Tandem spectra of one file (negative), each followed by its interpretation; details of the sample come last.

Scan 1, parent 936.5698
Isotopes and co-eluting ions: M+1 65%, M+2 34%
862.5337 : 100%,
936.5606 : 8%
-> Probably PC 44:12, C52H80NO8P, as [M+CH3COO]-. It comes off at 2.2 min. CE 30.

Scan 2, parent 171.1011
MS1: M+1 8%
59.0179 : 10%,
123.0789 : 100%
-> Ion formula C9H15O3-; adduct and structure open. This scan alone may not settle the call. Some main peaks are unassigned, so the spectrum may be mixed. It comes off at 2.2 min. CE 30.

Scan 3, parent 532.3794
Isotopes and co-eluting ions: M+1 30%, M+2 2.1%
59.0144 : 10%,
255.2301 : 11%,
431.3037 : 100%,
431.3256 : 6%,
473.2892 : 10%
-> Fragments with one fitting formula: 59.0144 C2H3O2-. Candidate ion formulas, none certain: C28H55NO6P- 0.38. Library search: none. It comes off at 2.3 min. CE 30.

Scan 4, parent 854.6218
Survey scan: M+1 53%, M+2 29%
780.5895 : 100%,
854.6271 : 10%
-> C48H89NO9P-; most likely C46H86NO7P as [M+CH3COO]-. No structure assigned. Class: Glycerophospholipids. It comes off at 2.3 min. CE 30.

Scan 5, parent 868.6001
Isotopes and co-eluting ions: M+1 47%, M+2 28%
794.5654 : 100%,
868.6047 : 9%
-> Best ion formula, uncertain: C48H87NO10P-. Class: Glycerophospholipids. It comes off at 2.3 min. CE 30.

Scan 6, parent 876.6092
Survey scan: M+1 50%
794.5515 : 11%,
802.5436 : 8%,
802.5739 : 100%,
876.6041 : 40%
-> Best ion formula, uncertain: C48H88NNaO9P-. Another ion of the same compound would help confirm this. It comes off at 2.3 min. CE 30.

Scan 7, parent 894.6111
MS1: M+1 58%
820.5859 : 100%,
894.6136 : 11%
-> Probably PC 40:6, C48H84NO8P, as [M+CH3COO]-. The selected precursor is its M+2 isotope peak. It comes off at 2.3 min. CE 30.

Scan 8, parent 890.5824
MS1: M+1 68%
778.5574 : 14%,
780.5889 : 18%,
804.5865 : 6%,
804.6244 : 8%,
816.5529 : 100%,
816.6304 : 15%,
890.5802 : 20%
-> Tentatively the lipid PC 40:7 (C48H82NO8P, [M+CH3COO]-). This scan alone may not settle the call. It comes off at 2.3 min. CE 30.

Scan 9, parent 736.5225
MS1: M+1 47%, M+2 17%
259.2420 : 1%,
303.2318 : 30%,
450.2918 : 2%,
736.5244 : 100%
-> Assigned ions: 303.2318 C20H31O2-, 259.2420 C19H31-. Best ion formula, uncertain: C42H75NO7P-. It comes off at 2.3 min. CE 30.

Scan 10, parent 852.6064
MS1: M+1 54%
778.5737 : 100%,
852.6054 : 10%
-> Probably PC O-38:6, C46H82NO7P, as [M+CH3COO]-. The selected precursor is its M+2 isotope peak. It comes off at 2.3 min. CE 30.

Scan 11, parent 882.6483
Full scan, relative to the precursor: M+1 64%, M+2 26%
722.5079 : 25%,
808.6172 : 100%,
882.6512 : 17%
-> C50H93NO9P-; most likely C48H90NO7P as [M+CH3COO]-. No structure assigned. This scan alone may not settle the call. It comes off at 2.3 min. CE 30.

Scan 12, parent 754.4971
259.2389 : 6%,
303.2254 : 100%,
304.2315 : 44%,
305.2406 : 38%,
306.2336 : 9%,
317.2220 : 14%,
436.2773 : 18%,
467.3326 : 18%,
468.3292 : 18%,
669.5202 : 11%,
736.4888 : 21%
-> Best ion formula, uncertain: C41H73NO9P-. Class: Glycerophospholipids. This scan alone may not settle the call. The spectrum may be mixed. It comes off at 2.3 min. CE 30.

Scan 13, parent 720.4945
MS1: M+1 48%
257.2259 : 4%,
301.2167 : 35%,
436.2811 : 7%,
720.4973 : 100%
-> Main product ions: 436.2811 C21H43NO6P-, 301.2167 C20H29O2-, 257.2259 C19H29-. Tentatively the lipid PE O-36:6 (C41H72NO7P, [M-H]-). It comes off at 2.3 min. CE 30.

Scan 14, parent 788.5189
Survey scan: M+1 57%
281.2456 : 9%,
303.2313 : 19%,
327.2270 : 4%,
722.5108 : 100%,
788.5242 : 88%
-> C45H75NO8P-; most likely C45H76NO8P as [M-H]-. No structure assigned. Class: Glycerophospholipids. This scan alone may not settle the call. It comes off at 2.3 min. CE 30.

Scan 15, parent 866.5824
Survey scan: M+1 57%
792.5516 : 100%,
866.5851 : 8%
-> Probably PC 38:6, C46H80NO8P, as [M+CH3COO]-. The selected precursor is its M+2 isotope peak. It comes off at 2.3 min. CE 30.

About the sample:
Instrument: ABI Sciex 6600 TripleTOF
Run type: pooled QC
Method: HILIC, negative mode
Sample metadata: chromatography: HILIC; ACQUITY UPLC BEH Amide (100 x 2.1mm,1.7um); sample source: holobiont; material: Holobiont
Title: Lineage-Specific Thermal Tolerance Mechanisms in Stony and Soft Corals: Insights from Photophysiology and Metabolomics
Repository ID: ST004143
